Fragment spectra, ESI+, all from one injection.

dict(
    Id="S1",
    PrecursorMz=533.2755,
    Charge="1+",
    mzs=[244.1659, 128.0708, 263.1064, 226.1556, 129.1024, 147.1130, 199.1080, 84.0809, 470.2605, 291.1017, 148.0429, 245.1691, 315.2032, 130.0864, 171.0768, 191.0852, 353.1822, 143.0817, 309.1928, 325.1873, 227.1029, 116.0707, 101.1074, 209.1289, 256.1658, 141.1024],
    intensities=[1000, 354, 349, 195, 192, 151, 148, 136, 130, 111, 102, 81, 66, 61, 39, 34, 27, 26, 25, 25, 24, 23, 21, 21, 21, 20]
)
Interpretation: Low-mass fragments fit 147.1130 C6H15N2O2+, 130.0864 C6H12NO2+, 129.1024 C6H13N2O+, 128.0708 C6H10NO2+, 84.0809 C5H10N+. RT 1.2 min.

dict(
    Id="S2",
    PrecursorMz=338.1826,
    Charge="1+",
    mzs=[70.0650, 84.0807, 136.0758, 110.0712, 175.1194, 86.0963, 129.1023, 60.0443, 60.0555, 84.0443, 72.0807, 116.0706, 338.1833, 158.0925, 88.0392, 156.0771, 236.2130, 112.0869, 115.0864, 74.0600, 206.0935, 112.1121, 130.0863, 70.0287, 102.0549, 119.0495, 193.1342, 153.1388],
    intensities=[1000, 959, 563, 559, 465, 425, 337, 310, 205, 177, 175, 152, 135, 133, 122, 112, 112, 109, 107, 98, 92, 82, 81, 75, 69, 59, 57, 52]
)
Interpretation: Tentatively Kyotorphin, N=C(N)NCCCC(NC(=O)C(N)Cc1ccc(O)cc1)C(=O)O or a related isomer (C15H23N5O4, [M+H]+). Likely class: Carboxylic acids and derivatives. Confidence 0.51. RT 1.0 min.
Candidates for C15H23N5O4 [M+H]+, with the chance of each: Kyotorphin, N=C(N)NCCCC(NC(=O)C(N)Cc1ccc(O)cc1)C(=O)O, p=0.40 | Arginyltyrosine, N=C(N)NCCCC(N)C(=O)NC(Cc1ccc(O)cc1)C(=O)O, p=0.38 | not listed, p=0.22
Fragment ions: m/z 60.0443 C2H6NO+ | m/z 70.0287 C3H4NO+ | m/z 70.0650 C4H8N+ | m/z 72.0807 C4H10N+ | m/z 74.0600 C3H8NO+ | m/z 84.0443 C4H6NO+ | m/z 84.0807 C5H10N+ | m/z 86.0963 C5H12N+ | m/z 88.0392 C3H6NO2+ | m/z 102.0549 C4H8NO2+ | m/z 110.0712 C5H8N3+ | m/z 112.0869 C5H10N3+ | m/z 112.1121 C7H14N+ | m/z 115.0864 C5H11N2O+ | m/z 116.0706 C5H10NO2+ | m/z 119.0495 C8H7O+ | m/z 129.1023 C6H13N2O+ | m/z 130.0863 C6H12NO2+ | m/z 136.0758 C8H10NO+ | m/z 153.1388 C9H17N2+ | m/z 156.0771 C6H10N3O2+ | m/z 158.0925 C6H12N3O2+ | m/z 175.1194 C6H15N4O2+ | m/z 193.1342 C11H17N2O+ | m/z 338.1833 C15H24N5O4+ precursor

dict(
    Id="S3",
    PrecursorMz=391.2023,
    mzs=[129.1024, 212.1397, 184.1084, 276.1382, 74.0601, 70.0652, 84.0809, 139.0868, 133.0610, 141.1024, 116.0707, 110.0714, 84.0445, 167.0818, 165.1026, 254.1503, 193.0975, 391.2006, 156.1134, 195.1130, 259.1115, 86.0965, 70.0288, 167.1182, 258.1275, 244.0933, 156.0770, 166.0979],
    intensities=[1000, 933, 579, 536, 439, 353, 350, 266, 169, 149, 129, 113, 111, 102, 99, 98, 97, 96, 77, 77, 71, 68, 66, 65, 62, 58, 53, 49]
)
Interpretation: Low-mass fragments fit 167.1182 C9H15N2O+, 167.0818 C8H11N2O2+, 165.1026 C9H13N2O+, 156.1134 C7H14N3O+, 156.0770 C6H10N3O2+, 141.1024 C7H13N2O+, 139.0868 C7H11N2O+, 129.1024 C6H13N2O+, 116.0707 C5H10NO2+, 110.0714 C5H8N3+, 86.0965 C5H12N+, 84.0809 C5H10N+, 84.0445 C4H6NO+, 74.0601 C3H8NO+, 70.0652 C4H8N+, 70.0288 C3H4NO+. Commonly read as 84.0809 (lysine or pipecolate immonium), 70.0652 (proline immonium), though other structures fit. RT 0.9 min.

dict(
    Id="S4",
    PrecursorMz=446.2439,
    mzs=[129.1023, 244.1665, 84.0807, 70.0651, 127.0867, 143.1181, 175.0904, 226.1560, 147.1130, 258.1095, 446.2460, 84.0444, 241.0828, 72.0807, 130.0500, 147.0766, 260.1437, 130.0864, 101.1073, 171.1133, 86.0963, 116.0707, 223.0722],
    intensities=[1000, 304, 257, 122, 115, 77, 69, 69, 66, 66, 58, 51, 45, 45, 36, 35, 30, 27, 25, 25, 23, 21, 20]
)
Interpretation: Tentative composition C19H36N5O5S+. Confidence 0.51. RT 1.4 min.
Fragment ions: m/z 70.0651 C4H8N+ | m/z 72.0807 C4H10N+ | m/z 84.0444 C4H6NO+ | m/z 84.0807 C5H10N+ | m/z 127.0867 C6H11N2O+ | m/z 129.1023 C6H13N2O+ | m/z 143.1181 C7H15N2O+ | m/z 147.1130 C6H15N2O2+ | m/z 175.0904 C7H15N2OS+ | m/z 241.0828 C10H13N2O5+ | m/z 258.1095 C10H16N3O5+ | m/z 446.2460 C19H36N5O5S+ precursor

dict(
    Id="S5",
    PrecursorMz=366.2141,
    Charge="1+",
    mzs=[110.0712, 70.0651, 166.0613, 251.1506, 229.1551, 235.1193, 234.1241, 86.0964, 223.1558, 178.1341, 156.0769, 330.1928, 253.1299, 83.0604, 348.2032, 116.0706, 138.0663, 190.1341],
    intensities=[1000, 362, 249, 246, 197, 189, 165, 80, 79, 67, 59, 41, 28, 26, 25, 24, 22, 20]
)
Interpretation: Tentatively CC(C)CC(N)C(=O)NC(Cc1cnc[nH]1)C(=O)N1CCCC1C(=O)O or a related isomer (C17H27N5O4, [M+H]+). Confidence 0.52. RT 1.2 min.
Candidates for C17H27N5O4 [M+H]+, with the chance of each: CC(C)CC(N)C(=O)NC(Cc1cnc[nH]1)C(=O)N1CCCC1C(=O)O, p=0.36 | CCC(C)C(N)C(=O)NC(Cc1cnc[nH]1)C(=O)N1CCCC1C(=O)O, p=0.17 | not listed, p=0.47
Fragment ions: m/z 70.0651 C4H8N+ | m/z 86.0964 C5H12N+ | m/z 110.0712 C5H8N3+ | m/z 156.0769 C6H10N3O2+ | m/z 166.0613 C7H8N3O2+ | m/z 178.1341 C10H16N3+ | m/z 223.1558 C11H19N4O+ | m/z 229.1551 C11H21N2O3+ | m/z 234.1241 C12H16N3O2+ | m/z 235.1193 C11H15N4O2+ | m/z 251.1506 C12H19N4O2+ | m/z 330.1928 C17H24N5O2+

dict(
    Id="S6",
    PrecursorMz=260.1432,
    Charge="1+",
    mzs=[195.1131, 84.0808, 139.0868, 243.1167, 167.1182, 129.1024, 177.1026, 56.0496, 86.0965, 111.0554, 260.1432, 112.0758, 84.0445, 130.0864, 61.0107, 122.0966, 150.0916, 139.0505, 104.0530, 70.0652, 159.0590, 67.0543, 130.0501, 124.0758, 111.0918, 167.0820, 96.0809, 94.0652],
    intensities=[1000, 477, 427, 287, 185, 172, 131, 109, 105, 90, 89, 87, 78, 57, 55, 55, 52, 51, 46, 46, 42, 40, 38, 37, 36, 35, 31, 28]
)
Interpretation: C11H22N3O2S+; most likely C11H21N3O2S as [M+H]+. No structure assigned. Confidence 0.86. RT 1.2 min.
Fragment ions: m/z 56.0496 C3H6N+ | m/z 61.0107 C2H5S+ | m/z 67.0543 C5H7+ | m/z 70.0652 C4H8N+ | m/z 84.0445 C4H6NO+ | m/z 84.0808 C5H10N+ | m/z 86.0965 C5H12N+ | m/z 104.0530 C4H10NS+ | m/z 111.0554 C5H7N2O+ | m/z 112.0758 C6H10NO+ | m/z 122.0966 C8H12N+ | m/z 129.1024 C6H13N2O+ | m/z 130.0864 C6H12NO2+ | m/z 139.0505 C6H7N2O2+ | m/z 139.0868 C7H11N2O+ | m/z 150.0916 C9H12NO+ | m/z 159.0590 C6H11N2OS+ | m/z 167.1182 C9H15N2O+ | m/z 177.1026 C10H13N2O+ | m/z 195.1131 C10H15N2O2+ | m/z 243.1167 C11H19N2O2S+ | m/z 260.1432 C11H22N3O2S+ precursor

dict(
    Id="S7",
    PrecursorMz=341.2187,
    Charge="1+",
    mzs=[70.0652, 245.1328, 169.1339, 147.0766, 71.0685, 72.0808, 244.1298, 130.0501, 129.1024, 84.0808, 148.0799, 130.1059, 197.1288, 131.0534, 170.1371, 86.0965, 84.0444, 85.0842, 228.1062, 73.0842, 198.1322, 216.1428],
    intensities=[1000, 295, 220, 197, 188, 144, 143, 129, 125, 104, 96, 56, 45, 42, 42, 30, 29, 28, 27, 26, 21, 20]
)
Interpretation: C16H29N4O4+; most likely C16H28N4O4 as [M+H]+. No structure assigned. Confidence 0.82. RT 0.9 min.
Candidates for C16H28N4O4 [M+H]+, with the chance of each: Lys-Pro-Pro, NCCCCC(N)C(=O)N1CCCC1C(=O)N1CCCC1C(=O)O, p=0.09 | Pro-Lys-Pro, NCCCCC(NC(=O)C1CCCN1)C(=O)N1CCCC1C(=O)O, p=0.03 | not listed, p=0.88
Fragment ions: m/z 70.0652 C4H8N+ | m/z 72.0808 C4H10N+ | m/z 84.0808 C5H10N+ | m/z 129.1024 C6H13N2O+ | m/z 130.0501 C5H8NO3+ | m/z 147.0766 C5H11N2O3+ | m/z 169.1339 C9H17N2O+ | m/z 197.1288 C10H17N2O2+ | m/z 244.1298 C10H18N3O4+

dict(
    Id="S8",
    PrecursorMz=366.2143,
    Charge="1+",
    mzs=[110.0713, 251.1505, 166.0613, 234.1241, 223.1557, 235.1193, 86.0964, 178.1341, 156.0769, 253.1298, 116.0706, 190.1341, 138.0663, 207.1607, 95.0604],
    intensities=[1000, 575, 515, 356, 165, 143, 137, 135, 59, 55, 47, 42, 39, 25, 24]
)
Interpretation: Tentatively CC(C)CC(N)C(=O)NC(Cc1cnc[nH]1)C(=O)N1CCCC1C(=O)O or a related isomer (C17H27N5O4, [M+H]+). Confidence 0.52. RT 0.9 min.
Candidates for C17H27N5O4 [M+H]+, with the chance of each: CC(C)CC(N)C(=O)NC(Cc1cnc[nH]1)C(=O)N1CCCC1C(=O)O, p=0.38 | CCC(C)C(N)C(=O)NC(Cc1cnc[nH]1)C(=O)N1CCCC1C(=O)O, p=0.11 | not listed, p=0.51
Fragment ions: m/z 86.0964 C5H12N+ | m/z 110.0713 C5H8N3+ | m/z 116.0706 C5H10NO2+ | m/z 156.0769 C6H10N3O2+ | m/z 166.0613 C7H8N3O2+ | m/z 178.1341 C10H16N3+ | m/z 190.1341 C11H16N3+ | m/z 223.1557 C11H19N4O+ | m/z 234.1241 C12H16N3O2+ | m/z 235.1193 C11H15N4O2+ | m/z 251.1505 C12H19N4O2+ | m/z 253.1298 C11H17N4O3+

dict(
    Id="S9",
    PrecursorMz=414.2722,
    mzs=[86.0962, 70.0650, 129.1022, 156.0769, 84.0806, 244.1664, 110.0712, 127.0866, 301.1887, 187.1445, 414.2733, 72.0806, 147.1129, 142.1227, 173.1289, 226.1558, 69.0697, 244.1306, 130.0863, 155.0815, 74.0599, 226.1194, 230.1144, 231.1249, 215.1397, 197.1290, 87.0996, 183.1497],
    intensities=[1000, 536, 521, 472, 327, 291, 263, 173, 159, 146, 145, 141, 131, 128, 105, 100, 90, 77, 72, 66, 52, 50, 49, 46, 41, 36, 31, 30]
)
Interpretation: C19H36N5O5+; most likely C19H35N5O5 as [M+H]+. No structure assigned. A better scan would help confirm this. Confidence 0.86. RT 1.4 min.
Fragment ions: m/z 69.0697 C5H9+ | m/z 70.0650 C4H8N+ | m/z 72.0806 C4H10N+ | m/z 74.0599 C3H8NO+ | m/z 84.0806 C5H10N+ | m/z 86.0962 C5H12N+ | m/z 110.0712 C5H8N3+ | m/z 127.0866 C6H11N2O+ | m/z 129.1022 C6H13N2O+ | m/z 130.0863 C6H12NO2+ | m/z 142.1227 C8H16NO+ | m/z 147.1129 C6H15N2O2+ | m/z 155.0815 C7H11N2O2+ | m/z 156.0769 C6H10N3O2+ | m/z 173.1289 C8H17N2O2+ | m/z 187.1445 C9H19N2O2+ | m/z 215.1397 C10H19N2O3+ | m/z 226.1194 C10H16N3O3+ | m/z 226.1558 C11H20N3O2+ | m/z 230.1144 C9H16N3O4+ | m/z 244.1664 C11H22N3O3+ | m/z 414.2733 C19H36N5O5+ precursor

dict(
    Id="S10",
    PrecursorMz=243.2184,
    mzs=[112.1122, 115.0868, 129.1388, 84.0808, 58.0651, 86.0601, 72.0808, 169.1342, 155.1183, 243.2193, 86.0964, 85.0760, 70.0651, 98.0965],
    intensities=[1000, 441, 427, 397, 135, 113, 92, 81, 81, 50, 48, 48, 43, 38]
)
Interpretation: Tentative composition C12H27N4O+. Confidence 0.64. RT 0.8 min.
Fragment ions: m/z 58.0651 C3H8N+ | m/z 70.0651 C4H8N+ | m/z 72.0808 C4H10N+ | m/z 84.0808 C5H10N+ | m/z 85.0760 C4H9N2+ | m/z 86.0601 C4H8NO+ | m/z 86.0964 C5H12N+ | m/z 112.1122 C7H14N+ | m/z 115.0868 C5H11N2O+ | m/z 129.1388 C7H17N2+ | m/z 155.1183 C8H15N2O+ | m/z 169.1342 C9H17N2O+ | m/z 243.2193 C12H27N4O+ precursor

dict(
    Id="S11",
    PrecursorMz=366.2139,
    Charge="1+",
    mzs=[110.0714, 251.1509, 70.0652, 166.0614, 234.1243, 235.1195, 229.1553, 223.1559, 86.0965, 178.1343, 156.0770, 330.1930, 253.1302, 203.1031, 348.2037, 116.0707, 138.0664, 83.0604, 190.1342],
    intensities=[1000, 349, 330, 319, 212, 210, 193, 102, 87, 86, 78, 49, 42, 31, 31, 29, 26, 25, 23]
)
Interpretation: Tentatively CC(C)CC(N)C(=O)NC(Cc1cnc[nH]1)C(=O)N1CCCC1C(=O)O or a related isomer (C17H27N5O4, [M+H]+). Confidence 0.53. RT 1.3 min.
Candidates for C17H27N5O4 [M+H]+, with the chance of each: CC(C)CC(N)C(=O)NC(Cc1cnc[nH]1)C(=O)N1CCCC1C(=O)O, p=0.37 | CCC(C)C(N)C(=O)NC(Cc1cnc[nH]1)C(=O)N1CCCC1C(=O)O, p=0.17 | not listed, p=0.46
Fragment ions: m/z 70.0652 C4H8N+ | m/z 86.0965 C5H12N+ | m/z 110.0714 C5H8N3+ | m/z 156.0770 C6H10N3O2+ | m/z 166.0614 C7H8N3O2+ | m/z 178.1343 C10H16N3+ | m/z 223.1559 C11H19N4O+ | m/z 229.1553 C11H21N2O3+ | m/z 234.1243 C12H16N3O2+ | m/z 235.1195 C11H15N4O2+ | m/z 251.1509 C12H19N4O2+ | m/z 253.1302 C11H17N4O3+ | m/z 330.1930 C17H24N5O2+

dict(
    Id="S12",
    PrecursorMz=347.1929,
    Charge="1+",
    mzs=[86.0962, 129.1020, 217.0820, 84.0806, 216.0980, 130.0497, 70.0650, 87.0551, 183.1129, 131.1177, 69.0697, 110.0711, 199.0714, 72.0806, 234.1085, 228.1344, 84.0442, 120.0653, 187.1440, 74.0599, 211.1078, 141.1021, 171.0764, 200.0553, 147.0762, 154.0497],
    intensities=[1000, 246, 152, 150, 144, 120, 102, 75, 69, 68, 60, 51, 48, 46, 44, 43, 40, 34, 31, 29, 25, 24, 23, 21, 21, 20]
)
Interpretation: Tentatively Ile-Asn-Thr, CCC(C)C(N)C(=O)NC(CC(N)=O)C(=O)NC(C(=O)O)C(C)O or a related isomer (C14H26N4O6, [M+H]+). Confidence 0.52. RT 1.2 min.
Candidates for C14H26N4O6 [M+H]+, with the chance of each: Ile-Asn-Thr, CCC(C)C(N)C(=O)NC(CC(N)=O)C(=O)NC(C(=O)O)C(C)O, p=0.42 | Leu-Asn-Thr, CC(C)CC(N)C(=O)NC(CC(N)=O)C(=O)NC(C(=O)O)C(C)O, p=0.07 | not listed, p=0.51
Fragment ions: m/z 69.0697 C5H9+ | m/z 70.0650 C4H8N+ | m/z 72.0806 C4H10N+ | m/z 84.0442 C4H6NO+ | m/z 84.0806 C5H10N+ | m/z 86.0962 C5H12N+ | m/z 87.0551 C3H7N2O+ | m/z 110.0711 C5H8N3+ | m/z 129.1020 C6H13N2O+ | m/z 130.0497 C5H8NO3+ | m/z 131.1177 C6H15N2O+ | m/z 183.1129 C9H15N2O2+ | m/z 199.0714 C8H11N2O4+ | m/z 216.0980 C8H14N3O4+ | m/z 217.0820 C8H13N2O5+ | m/z 228.1344 C10H18N3O3+ | m/z 234.1085 C8H16N3O5+

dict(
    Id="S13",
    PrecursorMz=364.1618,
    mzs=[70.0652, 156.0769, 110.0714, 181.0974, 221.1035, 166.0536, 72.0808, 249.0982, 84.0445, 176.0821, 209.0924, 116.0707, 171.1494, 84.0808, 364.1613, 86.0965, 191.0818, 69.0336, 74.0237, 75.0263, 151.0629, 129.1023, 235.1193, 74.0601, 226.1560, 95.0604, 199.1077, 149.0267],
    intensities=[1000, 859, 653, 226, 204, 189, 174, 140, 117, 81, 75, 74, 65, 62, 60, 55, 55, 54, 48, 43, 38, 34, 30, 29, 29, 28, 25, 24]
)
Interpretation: C16H22N5O5+; most likely C16H21N5O5 as [M+H]+. No structure assigned. Likely class: Polypeptides. Confidence 0.87. RT 0.9 min.
Candidates, with the chance of each: O=C1CCC(C(=O)N2CCCC2C(=O)NC(Cc2cnc[nH]2)C(=O)O)N1 as [M+H]+ (in silico), p=0.17 | NC(CCC(=O)O)C(=O)N1CCCC1C(=O)NC(Cc1cnc[nH]1)C(=O)O as [M+H-H2O]+, p=0.08 | O=C1CCC(C(=O)NC(CC2C=NC=N2)C(=O)N2CCCC2C(=O)O)N1 as [M+H]+, p=0.03 | not listed, p=0.72
Fragment ions: m/z 69.0336 C4H5O+ | m/z 70.0652 C4H8N+ | m/z 72.0808 C4H10N+ | m/z 74.0237 C2H4NO2+ | m/z 84.0445 C4H6NO+ | m/z 84.0808 C5H10N+ | m/z 86.0965 C5H12N+ | m/z 110.0714 C5H8N3+ | m/z 116.0707 C5H10NO2+ | m/z 156.0769 C6H10N3O2+ | m/z 176.0821 C9H10N3O+ | m/z 181.0974 C9H13N2O2+ | m/z 191.0818 C10H11N2O2+ | m/z 209.0924 C10H13N2O3+ | m/z 221.1035 C10H13N4O2+ | m/z 249.0982 C11H13N4O3+ | m/z 364.1613 C16H22N5O5+ precursor

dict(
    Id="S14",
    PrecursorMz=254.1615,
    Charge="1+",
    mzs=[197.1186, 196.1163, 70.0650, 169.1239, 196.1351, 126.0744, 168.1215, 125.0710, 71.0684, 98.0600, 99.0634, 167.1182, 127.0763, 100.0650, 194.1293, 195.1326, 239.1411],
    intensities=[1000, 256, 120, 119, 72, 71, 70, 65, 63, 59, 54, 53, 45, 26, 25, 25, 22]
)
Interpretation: Composition C11H20N5O2+; not identified further. A better scan would help confirm this. Some main peaks are unassigned, so the spectrum may be mixed. RT 1.2 min.

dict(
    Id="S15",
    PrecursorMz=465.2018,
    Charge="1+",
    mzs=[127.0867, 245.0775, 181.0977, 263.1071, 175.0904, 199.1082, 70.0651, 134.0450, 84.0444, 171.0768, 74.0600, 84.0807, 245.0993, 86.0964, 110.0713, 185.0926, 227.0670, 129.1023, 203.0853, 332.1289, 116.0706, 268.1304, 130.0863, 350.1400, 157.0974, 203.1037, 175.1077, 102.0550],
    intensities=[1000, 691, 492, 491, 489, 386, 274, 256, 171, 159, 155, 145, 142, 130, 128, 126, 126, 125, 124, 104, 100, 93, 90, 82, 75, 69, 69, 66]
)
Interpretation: C18H33N4O8S+; most likely C18H32N4O8S as [M+H]+. No structure assigned. Likely class: Polypeptides. A better scan would help confirm this. Confidence 0.92. RT 1.3 min.
Fragment ions: m/z 70.0651 C4H8N+ | m/z 74.0600 C3H8NO+ | m/z 84.0444 C4H6NO+ | m/z 84.0807 C5H10N+ | m/z 86.0964 C5H12N+ | m/z 102.0550 C4H8NO2+ | m/z 110.0713 C5H8N3+ | m/z 116.0706 C5H10NO2+ | m/z 127.0867 C6H11N2O+ | m/z 129.1023 C6H13N2O+ | m/z 130.0863 C6H12NO2+ | m/z 134.0450 C4H8NO4+ | m/z 157.0974 C7H13N2O2+ | m/z 171.0768 C7H11N2O3+ | m/z 175.0904 C7H15N2OS+ | m/z 175.1077 C7H15N2O3+ | m/z 181.0977 C9H13N2O2+ | m/z 185.0926 C8H13N2O3+ | m/z 199.1082 C9H15N2O3+ | m/z 227.0670 C9H11N2O5+ | m/z 245.0775 C9H13N2O6+ | m/z 245.0993 C15H17OS+ | m/z 263.1071 C10H19N2O4S+

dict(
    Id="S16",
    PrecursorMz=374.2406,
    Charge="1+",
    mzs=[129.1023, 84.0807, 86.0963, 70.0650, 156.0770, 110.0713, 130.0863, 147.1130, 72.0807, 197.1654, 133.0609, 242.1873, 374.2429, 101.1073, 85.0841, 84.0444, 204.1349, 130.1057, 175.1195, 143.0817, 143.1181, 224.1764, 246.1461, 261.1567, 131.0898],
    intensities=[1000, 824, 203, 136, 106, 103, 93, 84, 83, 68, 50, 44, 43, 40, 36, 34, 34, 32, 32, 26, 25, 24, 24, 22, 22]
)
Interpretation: Tentatively asparagylleucyllysine, CC(C)CC(NC(=O)C(N)CC(N)=O)C(=O)NC(CCCCN)C(=O)O or a related isomer (C16H31N5O5, [M+H]+). Confidence 0.51. RT 0.9 min.
Candidates for C16H31N5O5 [M+H]+, with the chance of each: asparagylleucyllysine, CC(C)CC(NC(=O)C(N)CC(N)=O)C(=O)NC(CCCCN)C(=O)O, p=0.20 | asparagylisoleucyllysine, CCC(C)C(NC(=O)C(N)CC(N)=O)C(=O)NC(CCCCN)C(=O)O, p=0.07 | not listed, p=0.73
Fragment ions: m/z 70.0650 C4H8N+ | m/z 72.0807 C4H10N+ | m/z 84.0807 C5H10N+ | m/z 86.0963 C5H12N+ | m/z 101.1073 C5H13N2+ | m/z 110.0713 C5H8N3+ | m/z 129.1023 C6H13N2O+ | m/z 130.0863 C6H12NO2+ | m/z 133.0609 C4H9N2O3+ | m/z 147.1130 C6H15N2O2+ | m/z 156.0770 C6H10N3O2+ | m/z 197.1654 C11H21N2O+ | m/z 374.2429 C16H32N5O5+ precursor

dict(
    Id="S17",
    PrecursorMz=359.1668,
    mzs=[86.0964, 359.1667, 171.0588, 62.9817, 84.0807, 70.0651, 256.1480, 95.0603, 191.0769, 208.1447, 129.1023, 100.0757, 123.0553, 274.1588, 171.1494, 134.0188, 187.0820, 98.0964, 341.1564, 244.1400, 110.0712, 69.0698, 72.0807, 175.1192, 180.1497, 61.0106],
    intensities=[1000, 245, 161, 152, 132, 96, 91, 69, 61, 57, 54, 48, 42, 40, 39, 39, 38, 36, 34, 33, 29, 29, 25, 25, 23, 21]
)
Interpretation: Low-mass fragments fit 129.1023 C6H13N2O+, 95.0603 C5H7N2+, 86.0964 C5H12N+, 84.0807 C5H10N+, 70.0651 C4H8N+. Commonly read as 86.0964 (leucine or isoleucine immonium), though other structures fit. RT 0.8 min.

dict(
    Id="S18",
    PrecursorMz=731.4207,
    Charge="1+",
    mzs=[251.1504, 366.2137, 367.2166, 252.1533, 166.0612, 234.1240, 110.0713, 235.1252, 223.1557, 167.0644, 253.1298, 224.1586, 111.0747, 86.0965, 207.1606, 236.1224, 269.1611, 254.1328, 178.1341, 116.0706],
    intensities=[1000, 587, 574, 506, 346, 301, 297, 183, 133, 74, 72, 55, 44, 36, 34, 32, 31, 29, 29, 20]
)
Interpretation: Tentative composition C34H55N10O8+. Confidence 0.51. RT 1.4 min.
Fragment ions: m/z 110.0713 C5H8N3+ | m/z 166.0612 C7H8N3O2+ | m/z 223.1557 C11H19N4O+ | m/z 234.1240 C12H16N3O2+ | m/z 251.1504 C12H19N4O2+ | m/z 253.1298 C11H17N4O3+

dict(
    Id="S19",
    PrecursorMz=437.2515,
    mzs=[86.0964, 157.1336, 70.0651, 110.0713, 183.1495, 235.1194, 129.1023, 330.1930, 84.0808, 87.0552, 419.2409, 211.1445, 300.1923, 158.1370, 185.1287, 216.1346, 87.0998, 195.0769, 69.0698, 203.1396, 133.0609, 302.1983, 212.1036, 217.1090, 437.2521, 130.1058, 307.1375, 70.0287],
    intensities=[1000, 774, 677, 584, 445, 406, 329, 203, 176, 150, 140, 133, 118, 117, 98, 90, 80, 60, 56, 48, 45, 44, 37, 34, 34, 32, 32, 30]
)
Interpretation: Losses from the precursor: H2O to 419.2409. Low-mass fragments fit 157.1336 C8H17N2O+, 129.1023 C6H13N2O+, 110.0713 C5H8N3+, 87.0552 C3H7N2O+, 86.0964 C5H12N+, 84.0808 C5H10N+, 70.0651 C4H8N+, 69.0698 C5H9+. Commonly read as 110.0713 (histidine immonium), 86.0964 (leucine or isoleucine immonium), 84.0808 (lysine or pipecolate immonium), though other structures fit. Candidate ion formulas, none certain: C20H33N6O5+ (94% of fragment height). RT 1.4 min.

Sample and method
Source: Escherichia coli
Instrument: Orbitrap ID-X
Study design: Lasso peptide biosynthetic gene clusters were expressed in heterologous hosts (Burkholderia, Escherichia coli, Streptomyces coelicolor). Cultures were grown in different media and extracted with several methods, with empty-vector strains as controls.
Extract: XAD resin
Method: Orbitrap ID-X LC-MS/MS
Medium: LB
Project: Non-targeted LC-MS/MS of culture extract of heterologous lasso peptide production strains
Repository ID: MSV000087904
